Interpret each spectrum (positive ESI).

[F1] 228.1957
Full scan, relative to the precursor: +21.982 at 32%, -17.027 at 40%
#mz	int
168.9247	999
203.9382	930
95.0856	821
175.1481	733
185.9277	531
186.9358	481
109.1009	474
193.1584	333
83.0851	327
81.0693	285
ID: The ion is C13H26NO2+. RT 781 s. Collision energy 32.

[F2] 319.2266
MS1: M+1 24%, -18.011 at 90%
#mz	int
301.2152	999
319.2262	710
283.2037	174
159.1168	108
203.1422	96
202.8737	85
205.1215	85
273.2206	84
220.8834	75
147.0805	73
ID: The ion is C20H31O3+. RT 778 s. Collision energy 32.

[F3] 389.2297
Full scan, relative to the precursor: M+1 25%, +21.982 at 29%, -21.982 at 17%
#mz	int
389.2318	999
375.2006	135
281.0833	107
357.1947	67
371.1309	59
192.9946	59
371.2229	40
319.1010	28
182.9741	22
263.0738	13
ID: The ion is C21H34NaO5+. This scan alone may not settle the call. RT 782 s. Collision energy 32.

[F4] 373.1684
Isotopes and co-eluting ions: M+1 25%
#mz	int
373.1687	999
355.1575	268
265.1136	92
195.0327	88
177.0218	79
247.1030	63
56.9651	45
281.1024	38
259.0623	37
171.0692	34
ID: Likely calcium adduct ion: CaC17H32NO3Cl+. (p = 0.55). RT 779 s. Collision energy 32.

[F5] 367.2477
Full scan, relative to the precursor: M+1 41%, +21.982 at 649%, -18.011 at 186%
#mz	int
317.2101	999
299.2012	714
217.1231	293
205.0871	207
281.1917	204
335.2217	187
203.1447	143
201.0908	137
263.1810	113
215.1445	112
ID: C21H35O5+; most likely C21H34O5 as [M+H]+. No structure assigned. (p = 0.73). RT 781 s. Collision energy 32.
Fragment ions: 335.2217 C20H31O4+ loss of CH4O | 317.2101 C20H29O3+ loss of CH6O2 | 299.2012 C20H27O2+ loss of CH8O3 | 201.0908 C13H13O2+ loss of C8H22O3
Possible structures for C21H34O5 [M+H]+ (probability): Prostaglandin E2 methyl ester, CCCCCC(O)C=CC1C(O)CC(=O)C1CC=CCCCC(=O)OC, p=0.09 | CCCCC(O)CC=CC1C(O)CC(=O)C1CC=CCCCC(=O)OC, p=0.04 | not listed, p=0.87

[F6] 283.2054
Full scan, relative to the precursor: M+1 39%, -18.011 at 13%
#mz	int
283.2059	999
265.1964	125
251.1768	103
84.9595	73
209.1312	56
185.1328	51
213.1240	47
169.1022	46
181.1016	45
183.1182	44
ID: The ion is C20H27O+. RT 777 s. Collision energy 32.

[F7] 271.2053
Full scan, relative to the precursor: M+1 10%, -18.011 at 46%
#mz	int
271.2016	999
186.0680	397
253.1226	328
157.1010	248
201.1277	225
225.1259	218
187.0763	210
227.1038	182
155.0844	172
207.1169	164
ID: By mass alone: 157.1010 C12H13+. RT 778 s. Collision energy 32.

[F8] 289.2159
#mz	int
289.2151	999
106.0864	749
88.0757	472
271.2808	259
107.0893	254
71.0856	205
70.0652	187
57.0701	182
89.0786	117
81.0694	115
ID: By mass alone: 88.0757 C4H10NO+, 81.0694 C6H9+, 71.0856 C5H11+, 70.0652 C4H8N+, 57.0701 C4H9+. The spectrum may be mixed. RT 777 s. Collision energy 32.

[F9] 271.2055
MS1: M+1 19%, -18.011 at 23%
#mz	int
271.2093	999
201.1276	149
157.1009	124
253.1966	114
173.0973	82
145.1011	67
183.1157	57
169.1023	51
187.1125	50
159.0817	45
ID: By mass alone: 157.1009 C12H13+, 145.1011 C11H13+. RT 782 s. Collision energy 32.

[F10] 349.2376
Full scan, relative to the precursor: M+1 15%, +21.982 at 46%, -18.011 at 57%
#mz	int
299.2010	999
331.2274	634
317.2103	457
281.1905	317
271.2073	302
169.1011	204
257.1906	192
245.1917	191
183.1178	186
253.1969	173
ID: Tentatively Prostaglandin E2 methyl ester, CCCCCC(O)C=CC1C(O)CC(=O)C1CC=CCCCC(=O)OC or a related isomer (C21H34O5, [M+H-H2O]+). (p = 0.67). RT 783 s. Collision energy 32.
Fragment ions: 331.2274 C21H31O3+ loss of H2O | 317.2103 C20H29O3+ loss of CH4O | 299.2010 C20H27O2+ loss of CH6O2 | 281.1905 C20H25O+ loss of CH8O3 | 257.1906 C18H25O+ loss of C3H8O3 | 183.1178 C14H15+ loss of C7H18O4 | 169.1011 C13H13+ loss of C8H20O4
Possible structures for C21H34O5 [M+H-H2O]+ (probability): Prostaglandin E2 methyl ester, CCCCCC(O)C=CC1C(O)CC(=O)C1CC=CCCCC(=O)OC, p=0.35 | CCCCCC(O)C=CC1C(O)CC2OC(=CCCCC(=O)OC)CC21, p=0.04 | not listed, p=0.61

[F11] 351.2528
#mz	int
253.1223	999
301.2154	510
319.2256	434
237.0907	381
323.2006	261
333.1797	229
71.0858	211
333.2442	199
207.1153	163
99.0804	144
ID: C21H35O4+; most likely C21H34O4 as [M+H]+. No structure assigned. The spectrum may be mixed. RT 778 s. Collision energy 32.

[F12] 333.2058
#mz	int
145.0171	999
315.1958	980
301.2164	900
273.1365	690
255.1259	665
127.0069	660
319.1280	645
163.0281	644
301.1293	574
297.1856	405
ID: Best ion formula, uncertain: C20H29O4+. Possibly formed in the source. The spectrum may be mixed. RT 779 s. Collision energy 32.

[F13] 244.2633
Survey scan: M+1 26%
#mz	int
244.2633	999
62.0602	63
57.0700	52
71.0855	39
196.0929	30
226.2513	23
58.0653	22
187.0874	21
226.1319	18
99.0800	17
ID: Best ion formula, uncertain: C15H34NO+. This scan alone may not settle the call. (p = 0.86). RT 781 s. Collision energy 32.
Fragment ions: 244.2633 precursor | 99.0800 C6H11O+ loss of C9H23N | 71.0855 C5H11+ loss of C10H23NO | 62.0602 C2H8NO+ loss of C13H26 | 58.0653 C3H8N+ loss of C12H26O | 57.0700 C4H9+ loss of C11H25NO

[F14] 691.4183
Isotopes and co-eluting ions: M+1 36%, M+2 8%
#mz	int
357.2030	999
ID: Best ion formula, uncertain: C40H60NaO8+. (p = 0.85). RT 779 s. Collision energy 32.
Fragment ions: 357.2030 C20H30NaO4+

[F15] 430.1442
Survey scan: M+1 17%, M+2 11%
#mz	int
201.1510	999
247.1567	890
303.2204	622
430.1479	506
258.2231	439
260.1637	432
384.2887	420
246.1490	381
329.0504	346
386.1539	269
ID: Precursor loses CO2 to 386.1539. RT 782 s. Collision energy 32.

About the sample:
Organism: Homo sapiens
MS platform: Thermo Q Exactive HF-X Orbitrap
Run details: birth outcome: Live birth; clinical group: normal semen quality; material: seminal plasma; seminal quality: NSQ; chromatography: Reversed phase; Acquity UPLC HSS T3 C18 (100 x 2.1mm, 1.8um)
Project: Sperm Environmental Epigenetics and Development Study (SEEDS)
